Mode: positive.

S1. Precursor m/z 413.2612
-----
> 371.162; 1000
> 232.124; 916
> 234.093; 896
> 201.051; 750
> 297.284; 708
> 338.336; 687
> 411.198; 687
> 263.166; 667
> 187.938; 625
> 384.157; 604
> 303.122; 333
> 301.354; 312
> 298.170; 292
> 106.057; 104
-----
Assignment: Best ion formula, uncertain: C24H38NaO4+. This ion alone may not settle the call. Much of the strong signal is not assigned to this ion. Retention 8.4 min.

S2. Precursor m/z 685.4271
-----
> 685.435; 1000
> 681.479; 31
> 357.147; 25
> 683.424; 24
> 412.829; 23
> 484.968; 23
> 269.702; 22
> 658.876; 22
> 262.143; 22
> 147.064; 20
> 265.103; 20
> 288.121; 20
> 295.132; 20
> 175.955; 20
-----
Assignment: Best ion formula, uncertain: C42H63NaO4P+. This ion alone may not settle the call. Retention 8.4 min.

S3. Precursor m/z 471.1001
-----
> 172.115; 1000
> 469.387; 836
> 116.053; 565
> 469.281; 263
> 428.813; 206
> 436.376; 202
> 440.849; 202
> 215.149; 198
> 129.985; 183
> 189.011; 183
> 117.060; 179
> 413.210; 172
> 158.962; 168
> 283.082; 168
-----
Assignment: Unassigned. Retention 8.4 min.

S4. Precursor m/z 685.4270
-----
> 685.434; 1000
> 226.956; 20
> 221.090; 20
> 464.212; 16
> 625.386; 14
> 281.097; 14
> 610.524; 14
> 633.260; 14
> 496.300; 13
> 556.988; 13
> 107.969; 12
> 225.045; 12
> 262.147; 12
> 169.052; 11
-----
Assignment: Best ion formula, uncertain: C42H63NaO4P+. This ion alone may not settle the call. Retention 8.4 min.

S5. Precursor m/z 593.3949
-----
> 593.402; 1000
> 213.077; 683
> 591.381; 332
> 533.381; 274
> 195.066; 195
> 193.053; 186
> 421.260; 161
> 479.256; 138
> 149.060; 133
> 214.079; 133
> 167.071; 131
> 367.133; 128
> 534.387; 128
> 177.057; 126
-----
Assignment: Neutral losses: C2H4O2 to 533.381. Retention 8.4 min.

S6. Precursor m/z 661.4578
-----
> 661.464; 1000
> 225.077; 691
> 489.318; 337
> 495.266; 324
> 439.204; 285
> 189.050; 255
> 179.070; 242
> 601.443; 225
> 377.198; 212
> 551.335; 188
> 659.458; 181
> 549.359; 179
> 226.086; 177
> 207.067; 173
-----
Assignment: Neutral losses: C2H4O2 to 601.443. Retention 8.4 min.

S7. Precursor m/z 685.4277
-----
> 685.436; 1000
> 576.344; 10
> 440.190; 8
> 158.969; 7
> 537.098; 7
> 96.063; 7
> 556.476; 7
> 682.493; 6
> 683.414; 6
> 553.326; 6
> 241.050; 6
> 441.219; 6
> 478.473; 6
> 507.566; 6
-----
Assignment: Best ion formula, uncertain: C42H63NaO4P+. This ion alone may not settle the call. Retention 8.4 min.

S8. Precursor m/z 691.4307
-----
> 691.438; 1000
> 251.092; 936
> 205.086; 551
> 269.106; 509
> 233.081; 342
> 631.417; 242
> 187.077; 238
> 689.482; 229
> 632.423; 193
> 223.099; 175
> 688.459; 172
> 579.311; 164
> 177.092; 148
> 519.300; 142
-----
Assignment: Neutral losses: C2H4O2 to 631.417. Formula candidates: C39H64O8P+ 0.15. Retention 8.4 min.

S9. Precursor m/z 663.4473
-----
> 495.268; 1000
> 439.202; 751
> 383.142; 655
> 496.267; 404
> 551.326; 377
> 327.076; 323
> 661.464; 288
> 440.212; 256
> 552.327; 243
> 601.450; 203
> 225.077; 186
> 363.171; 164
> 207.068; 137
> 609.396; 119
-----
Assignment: Best ion formula, uncertain: C42H64O4P+. Likely class: Organic phosphoric acids and derivatives. Estimated probability 0.78. Retention 8.5 min.
Ranked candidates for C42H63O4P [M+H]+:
23% Tris(2,4-di-tert-butylphenyl)phosphate, CC(C)(C)c1ccc(OP(=O)(Oc2ccc(C(C)(C)C)cc2C(C)(C)C)Oc2ccc(C(C)(C)C)cc2C(C)(C)C)c(C(C)(C)C)c1
77% other
Assigned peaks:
551.326 C34H48O4P+
495.268 C30H40O4P+
439.202 C26H32O4P+
383.142 C22H24O4P+
327.076 C18H16O4P+

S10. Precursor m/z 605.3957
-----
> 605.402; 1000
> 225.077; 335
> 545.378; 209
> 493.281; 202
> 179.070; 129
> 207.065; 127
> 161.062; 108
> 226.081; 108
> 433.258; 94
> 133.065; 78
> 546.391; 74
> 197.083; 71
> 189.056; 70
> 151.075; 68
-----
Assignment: Best ion formula, uncertain: C33H58NaO8+. Estimated probability 0.67. Retention 8.5 min.
Assigned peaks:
605.402 C33H58NaO8+ (precursor)
545.378 C31H54NaO6+
493.281 C25H42NaO8+
433.258 C23H38NaO6+
225.077 C11H13O5+
197.083 C10H13O4+
189.056 C11H9O3+
161.062 C10H9O2+
133.065 C9H9O+

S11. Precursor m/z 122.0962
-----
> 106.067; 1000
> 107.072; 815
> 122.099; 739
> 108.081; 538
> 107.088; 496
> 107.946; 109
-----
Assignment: Formula candidates: C8H12N+ 0.79. The first would be C8H11N as [M+H]+. Assuming C8H12N+: main product ions: 108.081 C7H10N+, 106.067 C7H8N+. Retention 8.5 min.

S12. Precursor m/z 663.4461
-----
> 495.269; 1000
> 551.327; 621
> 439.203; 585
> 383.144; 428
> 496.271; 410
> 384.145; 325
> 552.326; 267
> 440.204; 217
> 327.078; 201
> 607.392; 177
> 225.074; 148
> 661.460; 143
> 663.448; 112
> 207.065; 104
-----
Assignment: Likely Tris(2,4-di-tert-butylphenyl)phosphate, CC(C)(C)c1ccc(OP(=O)(Oc2ccc(C(C)(C)C)cc2C(C)(C)C)Oc2ccc(C(C)(C)C)cc2C(C)(C)C)c(C(C)(C)C)c1 (C42H63O4P, [M+H]+). Likely class: Organic phosphoric acids and derivatives. Estimated probability 0.79. Retention 8.5 min.
Ranked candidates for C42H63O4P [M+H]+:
79% Tris(2,4-di-tert-butylphenyl)phosphate, CC(C)(C)c1ccc(OP(=O)(Oc2ccc(C(C)(C)C)cc2C(C)(C)C)Oc2ccc(C(C)(C)C)cc2C(C)(C)C)c(C(C)(C)C)c1
21% other
Assigned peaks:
663.448 C42H64O4P+ (precursor)
607.392 C38H56O4P+
551.327 C34H48O4P+
495.269 C30H40O4P+
439.203 C26H32O4P+
383.144 C22H24O4P+

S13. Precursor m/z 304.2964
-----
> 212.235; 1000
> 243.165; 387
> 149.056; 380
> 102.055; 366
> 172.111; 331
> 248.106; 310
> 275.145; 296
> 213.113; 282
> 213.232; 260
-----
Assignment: Best ion formula, uncertain: C21H38N+. A better scan would help confirm this. Much of the strong signal is not assigned to this ion. Retention 8.5 min.

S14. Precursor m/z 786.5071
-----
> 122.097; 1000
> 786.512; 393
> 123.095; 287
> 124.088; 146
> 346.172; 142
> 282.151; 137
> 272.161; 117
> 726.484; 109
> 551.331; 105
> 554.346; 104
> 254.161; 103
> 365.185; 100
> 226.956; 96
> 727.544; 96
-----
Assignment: Neutral losses: C2H4O2 to 726.484. Low-mass fragments fit 122.097 C8H12N+. Retention 8.6 min.

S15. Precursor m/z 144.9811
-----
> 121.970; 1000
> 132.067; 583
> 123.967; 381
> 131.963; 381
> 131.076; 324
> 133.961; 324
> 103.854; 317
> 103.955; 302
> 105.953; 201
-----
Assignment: Likely inorganic or metal-containing ion. A better scan would help confirm this. Estimated probability 0.77. Retention 8.7 min.

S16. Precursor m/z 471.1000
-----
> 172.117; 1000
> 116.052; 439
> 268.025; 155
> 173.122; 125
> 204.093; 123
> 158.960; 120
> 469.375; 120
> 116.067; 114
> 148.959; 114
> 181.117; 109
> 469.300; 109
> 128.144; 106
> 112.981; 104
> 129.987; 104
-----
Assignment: Neutral losses: C8H13NO5 to 268.025. Low-mass fragments fit 128.144 C8H18N+. Retention 8.7 min.

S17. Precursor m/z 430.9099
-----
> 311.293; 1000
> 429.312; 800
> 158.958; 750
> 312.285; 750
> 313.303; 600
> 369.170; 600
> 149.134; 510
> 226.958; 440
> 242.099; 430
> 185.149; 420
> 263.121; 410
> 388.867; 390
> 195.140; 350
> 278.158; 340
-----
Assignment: Neutral losses: C3H6 to 388.867. Low-mass fragments fit 149.134 C11H17+. Retention 8.7 min.

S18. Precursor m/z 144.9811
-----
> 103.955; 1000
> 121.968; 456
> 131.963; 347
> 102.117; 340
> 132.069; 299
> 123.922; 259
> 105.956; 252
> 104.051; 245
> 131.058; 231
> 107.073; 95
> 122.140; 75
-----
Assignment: Probably not a sample metabolite as such: iron adduct ion, FeC3H7NO2+. A better scan would help confirm this. Estimated probability 0.93. Retention 8.7 min.

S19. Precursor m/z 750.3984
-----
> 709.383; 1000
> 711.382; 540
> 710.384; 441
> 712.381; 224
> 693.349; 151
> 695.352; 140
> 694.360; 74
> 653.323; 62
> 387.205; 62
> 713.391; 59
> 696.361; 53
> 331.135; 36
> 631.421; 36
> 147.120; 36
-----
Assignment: Formula candidates: C46H56NO8+ 0.21. Retention 8.7 min.

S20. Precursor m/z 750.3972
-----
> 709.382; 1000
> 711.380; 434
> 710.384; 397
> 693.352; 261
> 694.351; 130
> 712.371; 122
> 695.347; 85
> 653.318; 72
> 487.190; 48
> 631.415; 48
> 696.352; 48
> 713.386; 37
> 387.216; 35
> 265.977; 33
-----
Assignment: Formula candidates: C46H56NO8+ 0.21. Retention 8.8 min.

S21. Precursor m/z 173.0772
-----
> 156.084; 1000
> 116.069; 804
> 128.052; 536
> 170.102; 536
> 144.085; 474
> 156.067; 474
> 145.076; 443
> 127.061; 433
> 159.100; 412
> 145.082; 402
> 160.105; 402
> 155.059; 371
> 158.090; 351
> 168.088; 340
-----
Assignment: Neutral losses: CO to 145.082. Low-mass fragments fit 116.069 C5H10NO2+. Retention 8.8 min.

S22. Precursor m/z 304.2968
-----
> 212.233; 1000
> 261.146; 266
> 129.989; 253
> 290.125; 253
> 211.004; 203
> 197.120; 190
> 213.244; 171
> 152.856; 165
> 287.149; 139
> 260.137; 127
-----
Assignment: Best ion formula, uncertain: C21H38N+. A better scan would help confirm this. Much of the strong signal is not assigned to this ion. Retention 8.8 min.

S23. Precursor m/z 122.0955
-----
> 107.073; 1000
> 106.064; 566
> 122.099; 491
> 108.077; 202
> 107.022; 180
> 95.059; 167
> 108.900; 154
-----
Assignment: [M+H]+ of C8H11N; best candidate, uncertain: N,N-Dimethylaniline, CN(C)c1ccccc1. Estimated probability 0.57. Retention 8.8 min.
Ranked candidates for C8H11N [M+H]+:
57% N,N-Dimethylaniline, CN(C)c1ccccc1
5% 2,4,6-Trimethylpyridine, Cc1cc(C)nc(C)c1
38% other
Assigned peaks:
122.099 C8H12N+ (precursor)
106.064 C7H8N+

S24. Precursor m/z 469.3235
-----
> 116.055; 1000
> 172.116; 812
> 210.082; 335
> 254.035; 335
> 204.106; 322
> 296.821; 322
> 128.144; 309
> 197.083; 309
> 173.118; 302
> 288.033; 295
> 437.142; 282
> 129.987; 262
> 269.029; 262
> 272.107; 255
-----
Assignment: Low-mass fragments fit 128.144 C8H18N+. Retention 8.9 min.

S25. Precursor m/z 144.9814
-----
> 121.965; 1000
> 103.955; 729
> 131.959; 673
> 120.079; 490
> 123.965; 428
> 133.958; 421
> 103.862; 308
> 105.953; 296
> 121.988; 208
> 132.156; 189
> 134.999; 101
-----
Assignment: Likely inorganic or metal-containing ion. A better scan would help confirm this. Estimated probability 0.77. Retention 9.0 min.

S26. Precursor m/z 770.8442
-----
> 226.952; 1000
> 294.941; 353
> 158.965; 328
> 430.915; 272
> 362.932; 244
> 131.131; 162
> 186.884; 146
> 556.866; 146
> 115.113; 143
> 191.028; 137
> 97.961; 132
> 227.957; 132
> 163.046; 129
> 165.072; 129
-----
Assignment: Low-mass fragments fit 131.131 C5H15N4+. Retention 9.0 min.

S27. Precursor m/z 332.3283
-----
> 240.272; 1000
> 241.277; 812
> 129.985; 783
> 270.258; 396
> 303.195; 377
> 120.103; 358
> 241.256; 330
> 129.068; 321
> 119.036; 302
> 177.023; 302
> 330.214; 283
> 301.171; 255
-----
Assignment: [M]+ of C23H42N; a weak lead is Benzyl-dimethyl-tetradecylammonium, CCCCCCCCCCCCCC[N+](C)(C)Cc1ccccc1 or something close to it. Much of the strong signal is not assigned to this ion. Retention 9.0 min.

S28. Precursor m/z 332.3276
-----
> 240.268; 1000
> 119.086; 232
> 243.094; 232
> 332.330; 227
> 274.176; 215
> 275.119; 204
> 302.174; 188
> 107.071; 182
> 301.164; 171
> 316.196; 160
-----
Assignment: [M]+ of C23H42N; a weak lead is Benzyl-dimethyl-tetradecylammonium, CCCCCCCCCCCCCC[N+](C)(C)Cc1ccccc1 or something close to it. Retention 9.1 min.

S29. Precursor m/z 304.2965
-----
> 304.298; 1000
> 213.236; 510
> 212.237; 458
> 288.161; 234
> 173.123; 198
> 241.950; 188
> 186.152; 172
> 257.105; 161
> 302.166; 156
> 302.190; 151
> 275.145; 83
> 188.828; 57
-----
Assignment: Best ion formula, uncertain: C21H38N+. A better scan would help confirm this. Much of the strong signal is not assigned to this ion. Retention 9.1 min.

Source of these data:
MS platform: maXis
Preparation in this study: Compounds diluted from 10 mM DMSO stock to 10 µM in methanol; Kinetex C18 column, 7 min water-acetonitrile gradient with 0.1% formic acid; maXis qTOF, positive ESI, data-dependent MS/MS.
Study design: Spectral library of NIH Natural Product Library compounds, each acquired as a single pure compound at 10 µM in methanol by LC-MS/MS. There is no biological comparison; the runs serve as reference spectra.
Material: natural product library compound MLS000876987
Method: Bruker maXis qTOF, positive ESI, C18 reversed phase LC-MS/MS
Run type: standard
Title: NIH Natural Products Library
